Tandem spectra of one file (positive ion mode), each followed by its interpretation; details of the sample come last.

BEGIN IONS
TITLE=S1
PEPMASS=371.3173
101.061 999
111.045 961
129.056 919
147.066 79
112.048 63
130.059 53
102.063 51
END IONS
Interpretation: [M+H]+ of C22H42O4; best candidate, uncertain: Di(2-ethylhexyl) adipate, CCCCC(CC)COC(=O)CCCCC(=O)OCC(CC)CCCC. Likely class: Fatty Acyls. This scan alone may not settle the call. RT 11.0 min.
Possible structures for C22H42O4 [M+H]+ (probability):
  Di(2-ethylhexyl) adipate, CCCCC(CC)COC(=O)CCCCC(=O)OCC(CC)CCCC 0.65
  Dioctyl adipate, CCCCCCCCOC(=O)CCCCC(=O)OCCCCCCCC 0.08
  other 0.27
Assigned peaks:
  101.061 = C5H9O2+
  111.045 = C6H7O2+
  129.056 = C6H9O3+
  147.066 = C6H11O4+

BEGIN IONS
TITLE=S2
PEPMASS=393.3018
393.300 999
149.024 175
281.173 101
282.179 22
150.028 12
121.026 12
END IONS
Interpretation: Ion formula C22H42NaO4+; adduct and structure open. This ion alone may not settle the call. RT 11.0 min.

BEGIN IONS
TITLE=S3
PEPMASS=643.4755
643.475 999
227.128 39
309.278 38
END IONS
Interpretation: Ion C34H68NaO9+, likely [M+Na]+ of C34H68O9; structure open. This ion alone may not settle the call. RT 10.5 min.
Assigned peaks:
  227.128 = C12H19O4+
  643.475 = C34H68NaO9+ (precursor)

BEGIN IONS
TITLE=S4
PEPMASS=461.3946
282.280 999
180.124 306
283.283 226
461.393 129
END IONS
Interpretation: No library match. Ranked ion formulas (unconfirmed): C25H53N2O5+ 0.12. RT 7.0 min.

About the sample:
Source given for the study: Homo sapiens
Instrument: maXis
Health: no asthma
Material: child mattress dust
Study: Mattress Dust
Keywords: asthma
Repository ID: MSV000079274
